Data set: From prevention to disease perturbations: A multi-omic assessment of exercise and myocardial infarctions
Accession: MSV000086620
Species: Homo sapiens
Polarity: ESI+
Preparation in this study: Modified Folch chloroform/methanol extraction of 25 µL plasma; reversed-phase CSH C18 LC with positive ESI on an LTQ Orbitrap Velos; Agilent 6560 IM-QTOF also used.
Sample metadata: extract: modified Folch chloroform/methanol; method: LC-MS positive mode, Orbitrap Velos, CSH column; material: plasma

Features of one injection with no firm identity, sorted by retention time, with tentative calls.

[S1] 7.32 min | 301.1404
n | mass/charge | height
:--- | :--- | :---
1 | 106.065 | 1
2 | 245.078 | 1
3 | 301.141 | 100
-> Ion C16H22NaO4+, likely [M+Na]+ of C16H22O4; structure open. This scan alone may not settle the call. Confidence 0.73.
Possible structures for C16H22O4 [M+Na]+ (probability): 0.18 Diisobutyl phthalate, CC(C)COC(=O)c1ccccc1C(=O)OCC(C)C; 0.07 Dibutyl terephthalate, CCCCOC(=O)c1ccc(C(=O)OCCCC)cc1; 0.75 none of these
Peaks: 301.141 = C16H22NaO4+ (precursor); 245.078 = C12H14NaO4+

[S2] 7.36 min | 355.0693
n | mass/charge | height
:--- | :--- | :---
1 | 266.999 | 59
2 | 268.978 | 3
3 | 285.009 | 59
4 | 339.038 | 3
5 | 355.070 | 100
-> Likely siloxane background ion. Confidence 0.95.

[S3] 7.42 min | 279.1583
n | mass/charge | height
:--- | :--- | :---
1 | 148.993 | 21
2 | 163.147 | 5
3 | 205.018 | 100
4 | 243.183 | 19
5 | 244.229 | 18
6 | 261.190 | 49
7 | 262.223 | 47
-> Ion formula C16H23O4+; adduct and structure open. This scan alone may not settle the call. Much of the strong signal is not assigned to this ion.

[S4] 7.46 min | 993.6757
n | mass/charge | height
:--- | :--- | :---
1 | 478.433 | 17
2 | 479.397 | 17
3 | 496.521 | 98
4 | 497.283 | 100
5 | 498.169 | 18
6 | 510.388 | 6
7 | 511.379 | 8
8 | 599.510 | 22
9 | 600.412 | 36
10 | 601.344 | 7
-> Best ion formula, uncertain: C48H101N2O14P2+. The selected precursor is its M+2 isotope peak. Confidence 0.85.

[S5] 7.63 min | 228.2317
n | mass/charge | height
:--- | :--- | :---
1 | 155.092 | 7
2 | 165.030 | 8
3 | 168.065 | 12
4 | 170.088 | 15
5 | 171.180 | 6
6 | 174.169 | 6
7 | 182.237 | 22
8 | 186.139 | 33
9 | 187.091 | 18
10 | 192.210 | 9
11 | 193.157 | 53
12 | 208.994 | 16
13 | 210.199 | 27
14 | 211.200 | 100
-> Best ion formula, uncertain: C14H30NO+. This scan alone may not settle the call. Much of the strong signal is not assigned to this ion.

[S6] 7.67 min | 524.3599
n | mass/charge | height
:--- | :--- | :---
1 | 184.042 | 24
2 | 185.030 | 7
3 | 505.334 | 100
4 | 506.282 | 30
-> Best ion formula, uncertain: C26H53NO7P+. The selected precursor is its M+2 isotope peak.

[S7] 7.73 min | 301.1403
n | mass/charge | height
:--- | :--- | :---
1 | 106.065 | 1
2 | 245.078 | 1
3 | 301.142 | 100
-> Best ion formula, uncertain: C16H22NaO4+. This ion alone may not settle the call. Confidence 0.69.
Peaks: 301.142 = C16H22NaO4+ (precursor); 245.078 = C12H14NaO4+

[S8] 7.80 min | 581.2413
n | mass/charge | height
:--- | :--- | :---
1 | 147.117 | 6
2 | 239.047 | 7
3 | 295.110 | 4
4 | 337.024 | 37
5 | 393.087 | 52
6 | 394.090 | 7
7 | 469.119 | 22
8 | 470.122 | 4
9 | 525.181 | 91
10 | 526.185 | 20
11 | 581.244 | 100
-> Mass differences fit C4H8 to 525.181. By mass alone: 147.117 C11H15+. Formula: undetermined. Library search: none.

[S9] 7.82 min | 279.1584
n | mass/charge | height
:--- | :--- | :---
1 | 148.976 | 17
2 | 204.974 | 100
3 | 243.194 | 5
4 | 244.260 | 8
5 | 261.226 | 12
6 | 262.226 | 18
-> Best ion formula, uncertain: C16H23O4+. Much of the strong signal is not assigned to this ion.

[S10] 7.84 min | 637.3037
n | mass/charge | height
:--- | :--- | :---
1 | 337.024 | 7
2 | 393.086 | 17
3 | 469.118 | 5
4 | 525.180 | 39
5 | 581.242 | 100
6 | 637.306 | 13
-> Mass differences fit C4H8 to 581.242. Ranked ion formulas (unconfirmed): C29H49O15+ (93% of fragment height). If right, neutral C29H48O15, [M+H]+. Assuming C29H49O15+: main product ions: 581.242 C25H41O15+, 525.180 C21H33O15+, 469.118 C17H25O15+, 393.086 C11H21O15+, 337.024 C7H13O15+. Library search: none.

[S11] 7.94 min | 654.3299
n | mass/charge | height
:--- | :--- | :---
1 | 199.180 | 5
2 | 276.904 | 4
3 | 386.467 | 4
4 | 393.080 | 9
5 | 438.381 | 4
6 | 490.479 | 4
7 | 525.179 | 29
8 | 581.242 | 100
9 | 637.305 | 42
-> Best ion formula, uncertain: C33H54NO8P2+. Confidence 0.58.
Possible structures for C33H50O8P2 [M+NH4]+ (probability): 0.33 CC(C)(C)c1ccc(OP2(=O)OCC3(CO2)COP(=O)(Oc2ccc(C(C)(C)C)cc2C(C)(C)C)OC3)c(C(C)(C)C)c1; 0.67 none of these
Peaks: 637.305 = C33H51O8P2+; 581.242 = C29H43O8P2+; 525.179 = C25H35O8P2+

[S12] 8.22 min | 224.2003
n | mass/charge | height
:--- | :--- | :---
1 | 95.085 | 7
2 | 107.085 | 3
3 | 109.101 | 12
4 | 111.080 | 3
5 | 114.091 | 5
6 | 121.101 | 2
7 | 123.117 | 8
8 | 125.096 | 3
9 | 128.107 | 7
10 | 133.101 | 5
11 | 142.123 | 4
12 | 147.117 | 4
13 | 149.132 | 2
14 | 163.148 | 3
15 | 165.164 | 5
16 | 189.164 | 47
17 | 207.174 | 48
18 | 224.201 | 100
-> Tentatively the lipid FA 14:2 amide (C14H25NO, [M+H]+). Confidence 0.72.
Peaks: 224.201 = C14H26NO+ (precursor); 207.174 = C14H23O+; 189.164 = C14H21+; 165.164 = C12H21+; 163.148 = C12H19+; 149.132 = C11H17+; 147.117 = C11H15+; 142.123 = C8H16NO+; 128.107 = C7H14NO+; 125.096 = C8H13O+; 123.117 = C9H15+; 121.101 = C9H13+; 114.091 = C6H12NO+; 111.080 = C7H11O+; 109.101 = C8H13+; 107.085 = C8H11+; 95.085 = C7H11+

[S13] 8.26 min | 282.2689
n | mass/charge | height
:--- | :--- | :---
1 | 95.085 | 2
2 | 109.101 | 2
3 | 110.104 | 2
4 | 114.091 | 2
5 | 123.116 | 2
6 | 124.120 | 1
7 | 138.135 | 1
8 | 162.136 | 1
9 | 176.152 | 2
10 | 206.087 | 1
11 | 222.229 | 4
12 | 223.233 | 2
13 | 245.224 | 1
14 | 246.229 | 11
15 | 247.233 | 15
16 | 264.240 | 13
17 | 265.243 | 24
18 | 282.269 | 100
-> Mass differences fit NH3 to 265.243, H2O + NH3 to 247.233. Formula: undetermined. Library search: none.

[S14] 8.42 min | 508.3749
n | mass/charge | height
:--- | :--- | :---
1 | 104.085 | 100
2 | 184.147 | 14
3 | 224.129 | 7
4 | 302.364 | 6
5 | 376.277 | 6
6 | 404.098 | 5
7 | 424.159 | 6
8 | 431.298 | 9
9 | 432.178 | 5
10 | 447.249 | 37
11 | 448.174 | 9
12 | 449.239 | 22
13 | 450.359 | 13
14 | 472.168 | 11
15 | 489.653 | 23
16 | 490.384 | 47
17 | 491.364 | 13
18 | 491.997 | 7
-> Best ion formula, uncertain: C26H55NO6P+. This scan alone may not settle the call. Much of the strong signal is not assigned to this ion.

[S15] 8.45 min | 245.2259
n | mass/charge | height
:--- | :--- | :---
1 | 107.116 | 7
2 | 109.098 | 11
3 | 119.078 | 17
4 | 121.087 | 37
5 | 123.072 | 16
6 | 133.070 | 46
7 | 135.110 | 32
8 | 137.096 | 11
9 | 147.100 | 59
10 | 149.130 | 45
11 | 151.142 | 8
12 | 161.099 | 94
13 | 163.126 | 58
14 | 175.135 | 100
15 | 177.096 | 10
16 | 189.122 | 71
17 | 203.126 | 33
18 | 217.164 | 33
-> Best ion formula, uncertain: C18H29+. This ion alone may not settle the call. Much of the strong signal is not assigned to this ion.
